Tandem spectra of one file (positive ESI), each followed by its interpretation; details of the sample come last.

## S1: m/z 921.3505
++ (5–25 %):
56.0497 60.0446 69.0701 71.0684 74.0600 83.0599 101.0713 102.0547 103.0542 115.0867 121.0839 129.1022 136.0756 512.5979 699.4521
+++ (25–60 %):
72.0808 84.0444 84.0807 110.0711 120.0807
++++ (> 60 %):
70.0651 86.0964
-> Low-mass fragments fit 136.0756 C8H10NO+, 129.1022 C6H13N2O+, 120.0807 C8H10N+, 115.0867 C5H11N2O+, 110.0711 C5H8N3+, 103.0542 C8H7+, 102.0547 C4H8NO2+, 101.0713 C4H9N2O+, 86.0964 C5H12N+, 84.0807 C5H10N+, 84.0444 C4H6NO+, 83.0599 C4H7N2+, 74.0600 C3H8NO+, 72.0808 C4H10N+, 70.0651 C4H8N+, 69.0701 C5H9+, 60.0446 C2H6NO+, 56.0497 C3H6N+. Commonly read as 136.0756 (tyrosine immonium), 120.0807 (phenylalanine immonium), 110.0711 (histidine immonium), though other structures fit. Elutes at 5.3 min.

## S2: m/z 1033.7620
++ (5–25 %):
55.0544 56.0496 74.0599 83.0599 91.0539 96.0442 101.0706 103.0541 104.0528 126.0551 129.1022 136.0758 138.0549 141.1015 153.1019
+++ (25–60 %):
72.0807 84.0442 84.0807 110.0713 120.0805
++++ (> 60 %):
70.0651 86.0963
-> Low-mass fragments fit 153.1019 C8H13N2O+, 138.0549 C7H8NO2+, 136.0758 C8H10NO+, 129.1022 C6H13N2O+, 126.0551 C6H8NO2+, 120.0805 C8H10N+, 110.0713 C5H8N3+, 103.0541 C8H7+, 101.0706 C4H9N2O+, 96.0442 C5H6NO+, 91.0539 C7H7+, 86.0963 C5H12N+, 84.0807 C5H10N+, 84.0442 C4H6NO+, 83.0599 C4H7N2+, 74.0599 C3H8NO+, 72.0807 C4H10N+, 70.0651 C4H8N+, 56.0496 C3H6N+, 55.0544 C4H7+. Commonly read as 136.0758 (tyrosine immonium), 120.0805 (phenylalanine immonium), 110.0713 (histidine immonium), though other structures fit. Elutes at 5.3 min.

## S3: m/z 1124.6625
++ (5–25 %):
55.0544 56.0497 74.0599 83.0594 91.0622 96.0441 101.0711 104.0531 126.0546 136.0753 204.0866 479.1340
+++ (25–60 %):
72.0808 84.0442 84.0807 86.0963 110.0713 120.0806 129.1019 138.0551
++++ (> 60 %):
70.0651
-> Low-mass fragments fit 138.0551 C7H8NO2+, 136.0753 C8H10NO+, 129.1019 C6H13N2O+, 126.0546 C6H8NO2+, 120.0806 C8H10N+, 110.0713 C5H8N3+, 101.0711 C4H9N2O+, 96.0441 C5H6NO+, 86.0963 C5H12N+, 84.0807 C5H10N+, 84.0442 C4H6NO+, 74.0599 C3H8NO+, 72.0808 C4H10N+, 70.0651 C4H8N+, 56.0497 C3H6N+, 55.0544 C4H7+. Commonly read as 136.0753 (tyrosine immonium), 120.0806 (phenylalanine immonium), 110.0713 (histidine immonium), though other structures fit. Elutes at 5.3 min.

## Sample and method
Species: Mus musculus
Instrument: Q Exactive
Preparation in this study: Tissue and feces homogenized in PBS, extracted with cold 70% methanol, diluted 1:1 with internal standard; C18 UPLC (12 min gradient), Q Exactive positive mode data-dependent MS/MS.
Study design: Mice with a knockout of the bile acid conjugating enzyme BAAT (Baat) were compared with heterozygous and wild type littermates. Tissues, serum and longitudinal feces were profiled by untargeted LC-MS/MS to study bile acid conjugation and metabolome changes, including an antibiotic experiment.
Genotype: wild type
Extract: 70% methanol
Material: kidney
Data set: BAAT knockout mouse metabolome
Accession: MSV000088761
